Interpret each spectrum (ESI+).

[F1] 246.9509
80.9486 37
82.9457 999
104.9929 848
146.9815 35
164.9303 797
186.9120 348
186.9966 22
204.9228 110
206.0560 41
Reads as inorganic or metal-containing ion. (p = 0.80) The spectrum may be mixed. Eluted at 0.4 min. CE 30.

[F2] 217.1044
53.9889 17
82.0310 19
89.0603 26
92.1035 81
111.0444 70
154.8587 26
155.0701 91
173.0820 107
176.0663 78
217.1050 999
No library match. No confident formula. Small ions: 89.0603 C4H9O2+. Eluted at 0.4 min. CE 30.

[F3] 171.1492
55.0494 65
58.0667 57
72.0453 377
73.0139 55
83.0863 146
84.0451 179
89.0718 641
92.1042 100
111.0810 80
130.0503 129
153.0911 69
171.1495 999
Tentatively 3-Cyclohexyl-1,1-dimethylurea, CN(C)C(=O)NC1CCCCC1 (C9H18N2O, [M+H]+). (p = 0.63) The spectrum may be mixed. Eluted at 0.4 min. CE 30.
Peak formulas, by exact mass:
72.0453: C3H6NO+ (loss of C6H13N)
83.0863: C6H11+ (loss of C3H8N2O)
84.0451: C4H6NO+ (loss of C5H13N)
89.0718: C3H9N2O+ (loss of C6H10)
111.0810: C7H11O+ (loss of C2H8N2)
171.1495: C9H19N2O+ precursor
Ranked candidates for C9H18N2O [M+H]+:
3-Cyclohexyl-1,1-dimethylurea, CN(C)C(=O)NC1CCCCC1 (0.63)
something else (0.37)

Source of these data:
Source: Homo sapiens
Acquired on: Thermo Q Exactive Orbitrap
Strain: A375
Extract: methanol
Method: positive ion mode, C18 reversed phase
Material: melanoma cells
Sample: chromatography: Reversed phase; Phenomenex Kinetex C18 (30 x 2.1mm,1.7 um)
Project: Ranolazine induced metabolic rewiring improves melanoma responses to targeted therapy and immunotherapy - lipidomics
Accession: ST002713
